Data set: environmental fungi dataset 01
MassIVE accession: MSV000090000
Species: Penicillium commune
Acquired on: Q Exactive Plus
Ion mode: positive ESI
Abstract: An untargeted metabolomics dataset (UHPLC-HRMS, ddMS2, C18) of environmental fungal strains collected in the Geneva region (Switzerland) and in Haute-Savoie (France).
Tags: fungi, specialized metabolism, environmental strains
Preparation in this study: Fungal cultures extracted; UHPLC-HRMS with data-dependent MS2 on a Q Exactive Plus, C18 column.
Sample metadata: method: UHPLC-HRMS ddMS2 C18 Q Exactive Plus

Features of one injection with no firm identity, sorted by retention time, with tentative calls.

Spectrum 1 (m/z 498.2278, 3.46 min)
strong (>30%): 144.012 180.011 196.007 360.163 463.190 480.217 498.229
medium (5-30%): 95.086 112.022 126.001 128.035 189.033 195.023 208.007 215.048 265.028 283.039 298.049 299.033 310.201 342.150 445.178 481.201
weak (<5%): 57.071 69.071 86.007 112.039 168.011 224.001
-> By mass alone: 128.035 C5H6NO3+, 95.086 C7H11+.

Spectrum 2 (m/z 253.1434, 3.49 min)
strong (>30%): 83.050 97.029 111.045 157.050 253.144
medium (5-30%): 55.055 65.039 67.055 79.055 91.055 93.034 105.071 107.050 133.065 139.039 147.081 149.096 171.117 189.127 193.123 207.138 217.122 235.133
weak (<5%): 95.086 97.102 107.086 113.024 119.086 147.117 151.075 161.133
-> By mass alone: 157.050 C7H9O4+, 149.096 C10H13O+, 139.039 C7H7O3+, 111.045 C6H7O2+, 107.050 C7H7O+, 97.029 C5H5O2+, 93.034 C6H5O+.

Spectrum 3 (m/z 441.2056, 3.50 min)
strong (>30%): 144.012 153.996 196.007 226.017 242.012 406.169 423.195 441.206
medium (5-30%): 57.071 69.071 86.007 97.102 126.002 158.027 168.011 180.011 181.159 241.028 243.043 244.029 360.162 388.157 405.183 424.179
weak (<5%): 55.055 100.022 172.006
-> By mass alone: 97.102 C7H13+.

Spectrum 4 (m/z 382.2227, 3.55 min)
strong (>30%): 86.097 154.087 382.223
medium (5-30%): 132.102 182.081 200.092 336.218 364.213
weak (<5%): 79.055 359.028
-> By mass alone: 154.087 C8H12NO2+, 132.102 C6H14NO2+.

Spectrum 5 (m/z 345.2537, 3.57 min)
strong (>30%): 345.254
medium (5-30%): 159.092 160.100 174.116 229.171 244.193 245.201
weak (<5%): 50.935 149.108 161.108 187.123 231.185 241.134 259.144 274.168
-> By mass alone: 161.108 C10H13N2+, 159.092 C10H11N2+, 149.108 C9H13N2+. Possible markers: 159.092 (tryptophan immonium).

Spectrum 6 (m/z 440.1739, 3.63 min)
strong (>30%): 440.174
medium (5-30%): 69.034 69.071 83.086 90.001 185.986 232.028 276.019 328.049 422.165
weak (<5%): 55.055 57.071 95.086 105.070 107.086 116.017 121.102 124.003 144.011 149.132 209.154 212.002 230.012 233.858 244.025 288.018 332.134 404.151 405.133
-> By mass alone: 107.086 C8H11+, 105.070 C8H9+, 95.086 C7H11+, 83.086 C6H11+.

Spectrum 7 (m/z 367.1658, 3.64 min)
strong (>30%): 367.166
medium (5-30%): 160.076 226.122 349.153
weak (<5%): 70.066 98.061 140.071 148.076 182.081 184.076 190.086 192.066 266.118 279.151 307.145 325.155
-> By mass alone: 148.076 C9H10NO+, 98.061 C5H8NO+.

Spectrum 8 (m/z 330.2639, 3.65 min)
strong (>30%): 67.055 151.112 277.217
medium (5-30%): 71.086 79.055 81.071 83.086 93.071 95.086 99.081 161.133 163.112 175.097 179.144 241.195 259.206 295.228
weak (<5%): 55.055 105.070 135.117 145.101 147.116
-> By mass alone: 99.081 C6H11O+, 93.071 C7H9+.

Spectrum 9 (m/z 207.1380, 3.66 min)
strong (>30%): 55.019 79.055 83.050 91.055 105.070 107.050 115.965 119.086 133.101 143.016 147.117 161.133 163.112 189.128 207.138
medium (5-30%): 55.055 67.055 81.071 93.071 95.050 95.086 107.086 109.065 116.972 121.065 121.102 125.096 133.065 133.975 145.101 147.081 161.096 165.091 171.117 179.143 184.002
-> By mass alone: 163.112 C11H15O+, 161.133 C12H17+, 161.096 C11H13O+, 147.117 C11H15+, 145.101 C11H13+, 133.101 C10H13+, 125.096 C8H13O+, 121.102 C9H13+, 121.065 C8H9O+, 119.086 C9H11+, 109.065 C7H9O+, 107.086 C8H11+, 107.050 C7H7O+, 105.070 C8H9+, 95.086 C7H11+, 91.055 C7H7+. Possible markers: 91.055 (benzyl or tropylium).

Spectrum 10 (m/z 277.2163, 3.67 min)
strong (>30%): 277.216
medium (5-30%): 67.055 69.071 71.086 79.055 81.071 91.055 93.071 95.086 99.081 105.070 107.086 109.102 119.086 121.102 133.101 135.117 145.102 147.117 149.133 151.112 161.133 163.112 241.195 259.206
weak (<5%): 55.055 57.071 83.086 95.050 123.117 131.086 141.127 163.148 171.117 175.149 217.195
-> By mass alone: 163.112 C11H15O+, 161.133 C12H17+, 151.112 C10H15O+, 149.133 C11H17+, 147.117 C11H15+, 145.102 C11H13+, 141.127 C9H17O+, 135.117 C10H15+, 133.101 C10H13+, 131.086 C10H11+, 121.102 C9H13+, 119.086 C9H11+, 109.102 C8H13+, 107.086 C8H11+, 105.070 C8H9+, 99.081 C6H11O+, 95.086 C7H11+, 95.050 C6H7O+, 93.071 C7H9+, 91.055 C7H7+. Possible markers: 91.055 (benzyl or tropylium).

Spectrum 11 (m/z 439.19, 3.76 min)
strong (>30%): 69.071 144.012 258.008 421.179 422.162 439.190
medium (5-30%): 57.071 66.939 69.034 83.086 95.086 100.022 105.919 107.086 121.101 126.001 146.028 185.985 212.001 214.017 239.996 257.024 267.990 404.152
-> By mass alone: 121.101 C9H13+, 83.086 C6H11+.

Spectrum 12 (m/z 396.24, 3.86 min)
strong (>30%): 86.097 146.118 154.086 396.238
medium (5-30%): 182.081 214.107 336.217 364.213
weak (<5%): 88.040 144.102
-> By mass alone: 154.086 C8H12NO2+, 146.118 C7H16NO2+.

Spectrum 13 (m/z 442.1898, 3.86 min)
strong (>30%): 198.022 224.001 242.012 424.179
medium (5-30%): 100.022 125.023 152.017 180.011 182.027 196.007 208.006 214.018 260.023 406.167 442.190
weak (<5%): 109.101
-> By mass alone: 125.023 C6H5O3+.

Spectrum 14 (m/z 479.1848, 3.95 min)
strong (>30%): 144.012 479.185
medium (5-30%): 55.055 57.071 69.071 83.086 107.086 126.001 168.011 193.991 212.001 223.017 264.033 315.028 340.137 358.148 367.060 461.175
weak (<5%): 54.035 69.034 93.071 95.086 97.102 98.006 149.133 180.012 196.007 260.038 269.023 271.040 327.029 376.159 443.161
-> By mass alone: 149.133 C11H17+, 107.086 C8H11+, 97.102 C7H13+, 95.086 C7H11+.

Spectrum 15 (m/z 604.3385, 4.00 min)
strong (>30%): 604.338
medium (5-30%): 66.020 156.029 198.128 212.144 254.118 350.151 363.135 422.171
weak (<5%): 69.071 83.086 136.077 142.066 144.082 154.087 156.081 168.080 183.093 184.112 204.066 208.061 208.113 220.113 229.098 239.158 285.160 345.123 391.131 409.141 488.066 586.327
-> By mass alone: 156.081 C11H10N+, 156.029 C6H6NO4+, 154.087 C8H12NO2+, 144.082 C10H10N+, 142.066 C10H8N+.

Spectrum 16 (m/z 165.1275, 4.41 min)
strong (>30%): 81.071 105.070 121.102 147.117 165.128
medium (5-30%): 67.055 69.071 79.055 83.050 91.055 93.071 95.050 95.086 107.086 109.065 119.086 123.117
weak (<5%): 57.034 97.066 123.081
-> By mass alone: 147.117 C11H15+, 123.117 C9H15+, 121.102 C9H13+, 119.086 C9H11+, 109.065 C7H9O+, 107.086 C8H11+, 105.070 C8H9+, 95.086 C7H11+, 93.071 C7H9+, 91.055 C7H7+. Possible markers: 91.055 (benzyl or tropylium).
